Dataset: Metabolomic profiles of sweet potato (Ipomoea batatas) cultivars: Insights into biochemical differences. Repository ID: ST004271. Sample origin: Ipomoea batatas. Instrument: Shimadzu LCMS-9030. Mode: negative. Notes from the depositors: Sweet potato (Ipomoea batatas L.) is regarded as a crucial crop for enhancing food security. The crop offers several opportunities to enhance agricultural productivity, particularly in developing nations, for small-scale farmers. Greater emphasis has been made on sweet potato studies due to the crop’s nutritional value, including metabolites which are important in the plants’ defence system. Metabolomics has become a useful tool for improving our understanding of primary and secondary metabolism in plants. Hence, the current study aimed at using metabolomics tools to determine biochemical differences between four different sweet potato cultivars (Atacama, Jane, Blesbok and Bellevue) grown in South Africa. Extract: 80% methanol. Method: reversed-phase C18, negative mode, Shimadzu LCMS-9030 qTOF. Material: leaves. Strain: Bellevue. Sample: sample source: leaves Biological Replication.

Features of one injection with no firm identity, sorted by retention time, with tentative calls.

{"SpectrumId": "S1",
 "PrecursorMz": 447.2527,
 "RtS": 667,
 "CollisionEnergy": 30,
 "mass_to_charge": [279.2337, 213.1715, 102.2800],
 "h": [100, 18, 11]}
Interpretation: The ion is C22H40O7P-. A better scan would help confirm this.

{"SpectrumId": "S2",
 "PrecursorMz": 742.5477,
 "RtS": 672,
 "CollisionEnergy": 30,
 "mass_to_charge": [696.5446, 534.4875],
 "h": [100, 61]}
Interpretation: The ion is C41H76NO10-.

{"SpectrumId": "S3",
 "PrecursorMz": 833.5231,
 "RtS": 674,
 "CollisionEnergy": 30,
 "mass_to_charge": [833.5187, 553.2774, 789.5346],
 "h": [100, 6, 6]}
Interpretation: Probably PI 34:2, C43H79O13P, as [M-H]-. A better scan would help confirm this.
Fragment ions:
- m/z 833.5187 precursor
- m/z 553.2774 C25H46O11P-

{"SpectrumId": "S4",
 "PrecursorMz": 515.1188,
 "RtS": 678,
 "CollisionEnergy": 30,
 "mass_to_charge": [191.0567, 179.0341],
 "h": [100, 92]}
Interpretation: [M-H]- of C25H24O12: Isochlorogenic acid A, O=C(C=Cc1ccc(O)c(O)c1)OC1CC(O)(C(=O)O)CC(OC(=O)C=Cc2ccc(O)c(O)c2)C1O, or an isomer much like it.
Fragment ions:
- m/z 191.0567 C7H11O6-
- m/z 179.0341 C9H7O4-
Structure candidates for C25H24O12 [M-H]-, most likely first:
- Isochlorogenic acid A, O=C(C=Cc1ccc(O)c(O)c1)OC1CC(O)(C(=O)O)CC(OC(=O)C=Cc2ccc(O)c(O)c2)C1O 32%
- Cynarin, O=C(C=Cc1ccc(O)c(O)c1)OC1CC(OC(=O)C=Cc2ccc(O)c(O)c2)(C(=O)O)CC(O)C1O 25%
- 3,4-di-O-caffeoylquinic acid, O=C(C=Cc1ccc(O)c(O)c1)OC1CC(O)(C(=O)O)CC(O)C1OC(=O)C=Cc1ccc(O)c(O)c1 19%
- O=C(C=Cc1ccc(O)c(O)c1)OC1CC(OC(=O)C=Cc2ccc(O)c(O)c2)C(O)C(O)(C(=O)O)C1 5%
- 1,4-Dicaffeoylquinic acid, O=C(C=Cc1ccc(O)c(O)c1)OC1C(O)CC(OC(=O)C=Cc2ccc(O)c(O)c2)(C(=O)O)CC1O 5%
- something else 14%

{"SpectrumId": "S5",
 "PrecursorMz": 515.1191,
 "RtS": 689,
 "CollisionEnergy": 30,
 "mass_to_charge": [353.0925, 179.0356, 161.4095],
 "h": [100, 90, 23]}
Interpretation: The ion is C25H23O12-. A better scan would help confirm this. Some main peaks are unassigned, so the spectrum may be mixed.

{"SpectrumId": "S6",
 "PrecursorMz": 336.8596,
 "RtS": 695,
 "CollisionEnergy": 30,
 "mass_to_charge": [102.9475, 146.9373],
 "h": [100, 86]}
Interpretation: Reads as inorganic or metal-containing ion.

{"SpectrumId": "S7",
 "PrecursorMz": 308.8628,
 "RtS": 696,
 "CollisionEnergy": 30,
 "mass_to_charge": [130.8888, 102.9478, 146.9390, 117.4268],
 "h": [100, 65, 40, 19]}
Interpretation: Reads as inorganic or metal-containing ion.

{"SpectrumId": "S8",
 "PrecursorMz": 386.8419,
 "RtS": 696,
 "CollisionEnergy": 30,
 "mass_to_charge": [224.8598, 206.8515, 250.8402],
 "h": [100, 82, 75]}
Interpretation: Reads as inorganic or metal-containing ion.

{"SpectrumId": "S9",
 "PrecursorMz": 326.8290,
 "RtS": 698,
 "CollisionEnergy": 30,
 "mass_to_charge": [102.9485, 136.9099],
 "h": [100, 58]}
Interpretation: Reads as inorganic or metal-containing ion. A better scan would help confirm this.

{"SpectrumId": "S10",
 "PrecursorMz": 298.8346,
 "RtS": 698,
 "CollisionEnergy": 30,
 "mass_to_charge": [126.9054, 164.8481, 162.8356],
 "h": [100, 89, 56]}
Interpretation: Reads as inorganic or metal-containing ion.

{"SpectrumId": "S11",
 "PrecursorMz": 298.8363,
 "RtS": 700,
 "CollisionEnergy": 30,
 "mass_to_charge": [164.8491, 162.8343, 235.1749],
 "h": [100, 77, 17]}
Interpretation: Reads as inorganic or metal-containing ion. A better scan would help confirm this.

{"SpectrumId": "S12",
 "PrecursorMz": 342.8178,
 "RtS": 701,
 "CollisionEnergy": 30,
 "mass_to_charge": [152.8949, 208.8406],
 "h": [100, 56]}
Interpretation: Reads as inorganic or metal-containing ion. A better scan would help confirm this.

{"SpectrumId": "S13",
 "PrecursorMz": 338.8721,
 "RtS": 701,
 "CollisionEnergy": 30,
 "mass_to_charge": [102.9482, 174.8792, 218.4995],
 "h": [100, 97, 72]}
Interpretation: Reads as inorganic or metal-containing ion. A better scan would help confirm this.

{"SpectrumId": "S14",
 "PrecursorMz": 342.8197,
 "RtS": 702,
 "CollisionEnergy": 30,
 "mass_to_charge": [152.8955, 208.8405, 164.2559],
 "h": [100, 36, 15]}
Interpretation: Reads as inorganic or metal-containing ion. A better scan would help confirm this.

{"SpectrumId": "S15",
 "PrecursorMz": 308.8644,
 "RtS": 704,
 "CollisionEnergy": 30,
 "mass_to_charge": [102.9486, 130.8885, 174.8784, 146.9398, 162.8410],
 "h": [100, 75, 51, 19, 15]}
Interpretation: Reads as inorganic or metal-containing ion.

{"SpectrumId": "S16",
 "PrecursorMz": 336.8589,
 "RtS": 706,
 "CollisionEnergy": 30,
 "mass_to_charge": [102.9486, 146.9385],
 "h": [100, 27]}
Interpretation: Reads as inorganic or metal-containing ion.

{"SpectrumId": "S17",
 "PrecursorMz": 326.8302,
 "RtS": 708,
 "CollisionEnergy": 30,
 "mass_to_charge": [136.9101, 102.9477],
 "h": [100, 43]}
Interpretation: Reads as inorganic or metal-containing ion. A better scan would help confirm this.

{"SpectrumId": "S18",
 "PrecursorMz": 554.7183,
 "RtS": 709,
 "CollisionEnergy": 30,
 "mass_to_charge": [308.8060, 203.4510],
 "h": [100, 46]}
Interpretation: Reads as inorganic or metal-containing ion. A better scan would help confirm this.

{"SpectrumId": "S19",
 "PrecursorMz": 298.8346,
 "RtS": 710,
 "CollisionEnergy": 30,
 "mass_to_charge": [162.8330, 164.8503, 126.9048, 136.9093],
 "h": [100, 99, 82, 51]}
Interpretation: Reads as inorganic or metal-containing ion.

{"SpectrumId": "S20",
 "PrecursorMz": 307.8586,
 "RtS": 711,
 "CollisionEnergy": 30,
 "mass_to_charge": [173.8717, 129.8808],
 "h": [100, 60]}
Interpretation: Reads as inorganic or metal-containing ion. A better scan would help confirm this.

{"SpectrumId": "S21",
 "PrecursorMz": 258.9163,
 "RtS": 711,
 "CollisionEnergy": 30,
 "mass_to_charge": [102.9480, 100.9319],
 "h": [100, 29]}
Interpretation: Reads as inorganic or metal-containing ion. A better scan would help confirm this.

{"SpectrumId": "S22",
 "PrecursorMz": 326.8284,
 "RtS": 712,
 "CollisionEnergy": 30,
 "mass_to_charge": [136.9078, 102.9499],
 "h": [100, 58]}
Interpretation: Reads as inorganic or metal-containing ion. A better scan would help confirm this.
